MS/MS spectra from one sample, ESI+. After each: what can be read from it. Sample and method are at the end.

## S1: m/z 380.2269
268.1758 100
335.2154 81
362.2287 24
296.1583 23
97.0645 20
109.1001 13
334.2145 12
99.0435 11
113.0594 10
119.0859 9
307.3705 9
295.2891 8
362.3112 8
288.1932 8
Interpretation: Fragments with one fitting formula: 113.0594 C6H9O2+, 99.0435 C5H7O2+, 97.0645 C6H9O+. No formula scored well. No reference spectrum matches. It comes off at 3.4 min.

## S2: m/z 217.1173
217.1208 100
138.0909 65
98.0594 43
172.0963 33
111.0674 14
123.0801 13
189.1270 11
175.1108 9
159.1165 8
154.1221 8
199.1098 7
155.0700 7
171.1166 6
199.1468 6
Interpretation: Precursor loses CH3NO to 172.0963. Ranked ion formulas (unconfirmed): C9H17N2O4+ (score 0.90, explains 58%). If right, neutral C9H16N2O4, [M+H]+. Under C9H17N2O4+: fragment formulas: 172.0963 C8H14NO3+, 155.0700 C8H11O3+, 138.0909 C8H12NO+, 123.0801 C8H11O+, 98.0594 C5H8NO+. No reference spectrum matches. It comes off at 3.2 min.

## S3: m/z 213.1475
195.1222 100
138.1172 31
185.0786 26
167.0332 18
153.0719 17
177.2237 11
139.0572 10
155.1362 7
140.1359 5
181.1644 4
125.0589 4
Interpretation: Best ion formula, uncertain: C12H21O3+. Much of the strong signal is not assigned to this ion. It comes off at 3.6 min.

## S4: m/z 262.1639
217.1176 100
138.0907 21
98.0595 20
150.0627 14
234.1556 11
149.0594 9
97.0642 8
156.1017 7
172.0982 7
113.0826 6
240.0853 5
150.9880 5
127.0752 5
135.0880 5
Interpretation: Fragments with one fitting formula: 156.1017 C8H14NO2+, 127.0752 C7H11O2+, 98.0595 C5H8NO+, 97.0642 C6H9O+. No formula scored well. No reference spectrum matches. It comes off at 3.4 min.

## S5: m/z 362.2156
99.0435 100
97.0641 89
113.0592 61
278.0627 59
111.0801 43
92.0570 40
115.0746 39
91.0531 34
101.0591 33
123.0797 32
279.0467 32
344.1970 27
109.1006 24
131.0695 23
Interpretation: Likely formula C17H28O7 ([M+NH4]+, ion C17H32NO7+). It comes off at 3.4 min.
Chance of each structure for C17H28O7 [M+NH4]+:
C=C(C)C(O)(C1COC(C)(C)O1)C(OC(C)=O)C1COC(C)(C)O1 0.06
Monic acid A, CC(=CC(=O)O)CC1OCC(CC2OC2C(C)C(C)O)C(O)C1O 0.05
other 0.89
Peak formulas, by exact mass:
131.0695 C6H11O3+
123.0797 C8H11O+
115.0746 C6H11O2+
113.0592 C6H9O2+
111.0801 C7H11O+
109.1006 C8H13+
101.0591 C5H9O2+
99.0435 C5H7O2+
97.0641 C6H9O+
91.0531 C7H7+

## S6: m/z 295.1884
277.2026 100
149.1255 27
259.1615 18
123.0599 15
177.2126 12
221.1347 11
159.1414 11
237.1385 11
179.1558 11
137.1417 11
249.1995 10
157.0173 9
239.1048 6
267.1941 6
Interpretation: Composition C17H27O4+; not identified further. A better scan would help confirm this. Much of the strong signal is not assigned to this ion. It comes off at 3.7 min.

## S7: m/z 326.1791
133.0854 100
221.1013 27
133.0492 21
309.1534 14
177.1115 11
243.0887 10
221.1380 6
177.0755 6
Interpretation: Tentatively 1,3,6,9,12,15,18-heptaoxacycloicosan-2-one, O=C1OCCOCCOCCOCCOCCOCCO1 or a related isomer (C13H24O8, [M+NH4]+). It comes off at 3.5 min.
Chance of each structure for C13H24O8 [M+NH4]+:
1,3,6,9,12,15,18-heptaoxacycloicosan-2-one, O=C1OCCOCCOCCOCCOCCOCCO1 0.45
1,4,7,10,13,16-hexaoxacyclooctadecane-2-carboxylic acid, O=C(O)C1COCCOCCOCCOCCOCCO1 0.05
other 0.50
Peak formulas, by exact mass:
309.1534 C13H25O8+
221.1380 C10H21O5+
221.1013 C9H17O6+
177.1115 C8H17O4+
177.0755 C7H13O5+
133.0854 C6H13O3+
133.0492 C5H9O4+

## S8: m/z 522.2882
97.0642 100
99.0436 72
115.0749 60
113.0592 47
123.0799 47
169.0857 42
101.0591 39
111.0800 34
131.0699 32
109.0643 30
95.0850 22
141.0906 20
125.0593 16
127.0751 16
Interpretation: Likely formula C24H40O11 ([M+NH4]+, ion C24H44NO11+). It comes off at 3.2 min.
Peak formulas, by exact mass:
169.0857 C9H13O3+
141.0906 C8H13O2+
131.0699 C6H11O3+
127.0751 C7H11O2+
125.0593 C7H9O2+
123.0799 C8H11O+
115.0749 C6H11O2+
113.0592 C6H9O2+
111.0800 C7H11O+
109.0643 C7H9O+
101.0591 C5H9O2+
99.0436 C5H7O2+
97.0642 C6H9O+
95.0850 C7H11+

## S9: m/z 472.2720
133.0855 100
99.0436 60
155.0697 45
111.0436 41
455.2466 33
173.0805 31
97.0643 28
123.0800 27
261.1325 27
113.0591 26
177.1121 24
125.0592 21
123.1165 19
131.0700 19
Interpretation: Likely formula C20H38O11 ([M+NH4]+, ion C20H42NO11+). It comes off at 3.2 min.
Peak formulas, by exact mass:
455.2466 C20H39O11+
177.1121 C8H17O4+
173.0805 C8H13O4+
155.0697 C8H11O3+
133.0855 C6H13O3+
131.0700 C6H11O3+
125.0592 C7H9O2+
123.1165 C9H15+
123.0800 C8H11O+
113.0591 C6H9O2+
111.0436 C6H7O2+
99.0436 C5H7O2+
97.0643 C6H9O+

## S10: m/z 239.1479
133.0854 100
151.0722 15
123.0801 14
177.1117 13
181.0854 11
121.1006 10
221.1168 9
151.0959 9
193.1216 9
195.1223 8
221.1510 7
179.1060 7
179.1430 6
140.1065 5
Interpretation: Likely pentaethylene glycol, OCCOCCOCCOCCOCCO (C10H22O6, [M+H]+). Likely class: Organooxygen compounds. It comes off at 3.4 min.
Chance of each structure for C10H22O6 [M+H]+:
pentaethylene glycol, OCCOCCOCCOCCOCCO 0.85
other 0.15
Peak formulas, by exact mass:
195.1223 C8H19O5+
177.1117 C8H17O4+
151.0959 C6H15O4+
133.0854 C6H13O3+
123.0801 C8H11O+
121.1006 C9H13+

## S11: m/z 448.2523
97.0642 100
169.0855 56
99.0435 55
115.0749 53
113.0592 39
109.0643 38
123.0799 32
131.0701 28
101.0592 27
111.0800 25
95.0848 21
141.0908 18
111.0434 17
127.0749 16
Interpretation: Best ion formula, uncertain: C21H38NO9+. It comes off at 3.2 min.
Peak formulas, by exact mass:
169.0855 C9H13O3+
141.0908 C8H13O2+
131.0701 C6H11O3+
127.0749 C7H11O2+
123.0799 C8H11O+
115.0749 C6H11O2+
113.0592 C6H9O2+
111.0800 C7H11O+
111.0434 C6H7O2+
109.0643 C7H9O+
101.0592 C5H9O2+
99.0435 C5H7O2+
97.0642 C6H9O+
95.0848 C7H11+

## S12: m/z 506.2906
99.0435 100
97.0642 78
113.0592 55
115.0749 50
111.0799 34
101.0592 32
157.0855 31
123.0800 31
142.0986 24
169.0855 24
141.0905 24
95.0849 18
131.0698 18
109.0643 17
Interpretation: Ranked ion formulas (unconfirmed): C28H44NO5S+ (score 0.86, explains 100%). Under C28H44NO5S+: assigned ions: 169.0855 C9H13O3+, 157.0855 C8H13O3+, 141.0905 C8H13O2+, 131.0698 C6H11O3+, 123.0800 C8H11O+, 115.0749 C6H11O2+, 113.0592 C6H9O2+, 111.0799 C7H11O+, 109.0643 C7H9O+, 101.0592 C5H9O2+, 99.0435 C5H7O2+, 97.0642 C6H9O+, 95.0849 C7H11+. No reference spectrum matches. It comes off at 3.1 min.

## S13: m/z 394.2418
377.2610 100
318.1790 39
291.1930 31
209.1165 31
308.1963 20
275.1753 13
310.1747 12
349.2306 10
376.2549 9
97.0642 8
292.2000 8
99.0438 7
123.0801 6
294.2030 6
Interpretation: Fragments with one fitting formula: 123.0801 C8H11O+, 99.0438 C5H7O2+, 97.0642 C6H9O+. No formula scored well. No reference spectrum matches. It comes off at 3.4 min.

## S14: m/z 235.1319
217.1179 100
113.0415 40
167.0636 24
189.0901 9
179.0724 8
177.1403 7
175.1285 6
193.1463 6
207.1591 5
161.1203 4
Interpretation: Best ion formula, uncertain: C14H19O3+. It comes off at 3.7 min.

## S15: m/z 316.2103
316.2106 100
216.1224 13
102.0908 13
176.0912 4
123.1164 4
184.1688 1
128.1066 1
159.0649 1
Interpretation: Tentatively COC(=O)CCC(=O)OCCN1C(C)(C)CC(O)CC1(C)C or a related isomer (C16H29NO5, [M+H]+). Likely class: Fatty Acyls. It comes off at 3.5 min.
Chance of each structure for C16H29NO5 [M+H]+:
COC(=O)CCC(=O)OCCN1C(C)(C)CC(O)CC1(C)C 0.37
C=C(CC(=O)OC)OOCCN1C(C)(C)CC(O)CC1(C)C 0.07
COC(=O)CCC(=O)OCCN1C(C)(C)CCC(O)C1(C)C 0.05
other 0.51
Peak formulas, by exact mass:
316.2106 C16H30NO5+ (precursor)
216.1224 C10H18NO4+
184.1688 C11H22NO+
176.0912 C7H14NO4+
159.0649 C7H11O4+
128.1066 C7H14NO+
123.1164 C9H15+
102.0908 C5H12NO+

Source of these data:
Organism or sample type: Homo sapiens
Mass spectrometer: LTQ Orbitrap Velos
Preparation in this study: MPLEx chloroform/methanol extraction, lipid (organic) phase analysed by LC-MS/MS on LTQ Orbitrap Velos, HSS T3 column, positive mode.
Extract: MPLEx chloroform phase (lipids)
Time: 24 h
Method: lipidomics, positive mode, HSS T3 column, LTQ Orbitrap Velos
Treatment: icMERS-CoV infection
Material: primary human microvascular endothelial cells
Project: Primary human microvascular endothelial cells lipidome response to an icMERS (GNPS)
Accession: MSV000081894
